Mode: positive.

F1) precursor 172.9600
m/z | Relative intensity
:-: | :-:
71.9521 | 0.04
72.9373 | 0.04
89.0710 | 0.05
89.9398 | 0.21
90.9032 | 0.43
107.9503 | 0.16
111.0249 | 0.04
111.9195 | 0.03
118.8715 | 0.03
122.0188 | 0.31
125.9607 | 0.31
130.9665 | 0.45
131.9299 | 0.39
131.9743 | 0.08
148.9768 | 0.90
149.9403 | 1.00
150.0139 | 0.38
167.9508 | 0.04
Reads as inorganic or metal-containing ion. Estimated probability 0.80. RT = 221 s

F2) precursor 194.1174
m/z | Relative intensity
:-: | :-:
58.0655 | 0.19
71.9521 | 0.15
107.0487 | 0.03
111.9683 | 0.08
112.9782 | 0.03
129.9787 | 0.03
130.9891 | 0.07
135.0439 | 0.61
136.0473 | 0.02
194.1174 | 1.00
C11H16NO2+; most likely C11H16NO2 as [M]+. No structure assigned. Estimated probability 0.81. RT = 223 s.
Structure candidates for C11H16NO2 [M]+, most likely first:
48% (4-carboxyphenyl)methyl-trimethylazanium, C[N+](C)(C)Cc1ccc(C(=O)O)cc1
3% (3-carboxyphenyl)methyl-trimethylazanium, C[N+](C)(C)Cc1cccc(C(=O)O)c1
49% none of these
Peak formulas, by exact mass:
m/z 58.0655 C3H8N+
m/z 107.0487 C7H7O+ (C4H9NO lost)
m/z 135.0439 C8H7O2+ (C3H9N lost)
m/z 194.1174 C11H16NO2+ precursor

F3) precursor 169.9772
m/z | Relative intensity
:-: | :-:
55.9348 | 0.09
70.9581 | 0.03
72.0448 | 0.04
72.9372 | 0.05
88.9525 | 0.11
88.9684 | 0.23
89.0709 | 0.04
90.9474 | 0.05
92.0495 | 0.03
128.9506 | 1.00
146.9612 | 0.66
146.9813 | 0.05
Reads as inorganic or metal-containing ion. Estimated probability 0.80. RT = 219 s

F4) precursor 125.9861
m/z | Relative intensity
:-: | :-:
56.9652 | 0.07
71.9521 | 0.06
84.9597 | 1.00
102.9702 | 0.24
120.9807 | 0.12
Probably not a sample metabolite as such: calcium adduct ion, CaC3H4NO2+. Estimated probability 0.65. RT = 242 s

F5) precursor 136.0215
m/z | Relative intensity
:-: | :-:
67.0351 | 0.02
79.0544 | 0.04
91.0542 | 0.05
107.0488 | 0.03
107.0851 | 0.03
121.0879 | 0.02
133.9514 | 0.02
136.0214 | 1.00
Ion formula probably C7H6NS+. RT = 231 s

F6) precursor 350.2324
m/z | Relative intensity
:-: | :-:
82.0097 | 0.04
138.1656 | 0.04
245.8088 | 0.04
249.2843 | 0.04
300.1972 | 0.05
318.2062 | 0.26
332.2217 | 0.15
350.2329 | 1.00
Ion formula C20H32NO4+; adduct and structure open. A better scan would help confirm this. Estimated probability 0.96. RT = 230 s.
Structure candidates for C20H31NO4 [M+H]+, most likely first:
15% CC12CCC3C4(C)CCCC(C)(C(=O)O)C4CC(O)C3(CC(=O)N1)C2
13% CC12CC3(CCC4C(C)(C(=O)O)CCCC4(C)C3CC1O)CC(=O)N2
72% none of these
Peak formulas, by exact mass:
m/z 318.2062 C19H28NO3+ (CH4O lost)
m/z 332.2217 C20H30NO3+ (H2O lost)
m/z 350.2329 C20H32NO4+ precursor

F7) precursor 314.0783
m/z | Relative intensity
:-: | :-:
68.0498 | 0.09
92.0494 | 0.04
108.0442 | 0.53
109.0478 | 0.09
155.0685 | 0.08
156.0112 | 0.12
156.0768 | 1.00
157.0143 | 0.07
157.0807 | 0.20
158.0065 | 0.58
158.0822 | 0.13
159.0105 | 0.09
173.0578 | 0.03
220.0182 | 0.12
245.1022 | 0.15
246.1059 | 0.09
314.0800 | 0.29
Low-mass fragments fit 156.0768 C6H10N3O2+, 108.0442 C6H6NO+, 68.0498 C4H6N+. RT = 219 s

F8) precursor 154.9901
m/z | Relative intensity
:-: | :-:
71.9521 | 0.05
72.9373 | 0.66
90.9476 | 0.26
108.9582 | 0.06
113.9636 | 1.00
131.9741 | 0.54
Reads as inorganic or metal-containing ion. Estimated probability 0.80. RT = 240 s

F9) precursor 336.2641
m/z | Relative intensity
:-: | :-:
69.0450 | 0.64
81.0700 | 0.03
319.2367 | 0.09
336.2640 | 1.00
C19H34N3O2+; most likely C19H33N3O2 as [M+H]+. No structure assigned. Estimated probability 0.80. RT = 224 s.
Structure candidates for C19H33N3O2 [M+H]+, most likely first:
12% NC(=O)CCCCCCCCCCCCCCC(=O)n1ccnc1 (in silico)
4% 11-amino-4-(1H-pyrrol-2-ylamino)pentadec-2-enoic acid, CCCCC(N)CCCCCCC(C=CC(=O)O)Nc1ccc[nH]1
84% none of these
Peak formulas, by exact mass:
m/z 69.0450 C3H5N2+
m/z 81.0700 C6H9+
m/z 336.2640 C19H34N3O2+ precursor

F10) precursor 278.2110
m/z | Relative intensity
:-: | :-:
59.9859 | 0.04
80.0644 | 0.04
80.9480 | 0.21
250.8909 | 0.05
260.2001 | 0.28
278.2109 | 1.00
C17H28NO2+; most likely C17H27NO2 as [M+H]+. No structure assigned. RT = 227 s

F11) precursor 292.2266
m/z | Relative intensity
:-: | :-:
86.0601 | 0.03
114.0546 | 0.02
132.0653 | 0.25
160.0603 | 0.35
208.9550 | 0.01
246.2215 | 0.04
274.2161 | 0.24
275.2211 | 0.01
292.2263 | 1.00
Ion formula probably C18H30NO2+. RT = 237 s

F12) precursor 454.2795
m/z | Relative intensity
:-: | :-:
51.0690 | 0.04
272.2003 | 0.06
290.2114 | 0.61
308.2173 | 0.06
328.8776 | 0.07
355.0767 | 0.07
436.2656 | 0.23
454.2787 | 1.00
Ion formula probably C24H40NO7+. A better scan would help confirm this. Estimated probability 0.87. RT = 218 s.
Peak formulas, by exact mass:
m/z 272.2003 C18H26NO+
m/z 290.2114 C18H28NO2+
m/z 454.2787 C24H40NO7+ precursor

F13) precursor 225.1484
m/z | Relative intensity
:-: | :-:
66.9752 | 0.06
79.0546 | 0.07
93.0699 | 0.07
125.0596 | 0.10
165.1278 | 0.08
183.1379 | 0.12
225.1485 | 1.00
C13H21O3+; most likely C13H20O3 as [M+H]+. No structure assigned. Estimated probability 0.81. RT = 226 s.
Structure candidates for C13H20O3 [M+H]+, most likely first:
17% (5-pentyl-4,5-dihydrooxepin-3-yl) acetate, CCCCCC1C=COC=C(OC(C)=O)C1
5% 2-acetyl-3-pentylcyclohexane-1,4-dione, CCCCCC1C(=O)CCC(=O)C1C(C)=O
78% none of these
Peak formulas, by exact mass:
m/z 79.0546 C6H7+
m/z 93.0699 C7H9+
m/z 125.0596 C7H9O2+
m/z 165.1278 C11H17O+ (C2H4O2 lost)
m/z 183.1379 C11H19O2+ (C2H2O lost)
m/z 225.1485 C13H21O3+ precursor

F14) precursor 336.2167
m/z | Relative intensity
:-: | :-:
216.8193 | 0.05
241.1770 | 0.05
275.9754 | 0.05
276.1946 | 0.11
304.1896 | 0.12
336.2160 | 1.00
C19H30NO4+; most likely C19H29NO4 as [M+H]+. No structure assigned. RT = 230 s

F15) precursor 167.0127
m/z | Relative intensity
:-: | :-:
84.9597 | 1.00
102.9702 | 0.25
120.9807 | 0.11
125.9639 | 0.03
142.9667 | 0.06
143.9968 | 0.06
Reads as inorganic or metal-containing ion. Estimated probability 0.80. RT = 242 s

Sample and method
Species: Homo sapiens
Acquired on: Q Exactive
Study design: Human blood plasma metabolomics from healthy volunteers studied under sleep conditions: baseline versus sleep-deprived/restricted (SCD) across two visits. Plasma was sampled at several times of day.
Material: blood plasma
Sampling clock time: 5:20
Extract: methanol-water (4:1)
Method: C18 positive mode Q Exactive
Time: Visit1
Clinical group: sleep deprivation
Dataset: ONR Primary - Human-Plasma
Repository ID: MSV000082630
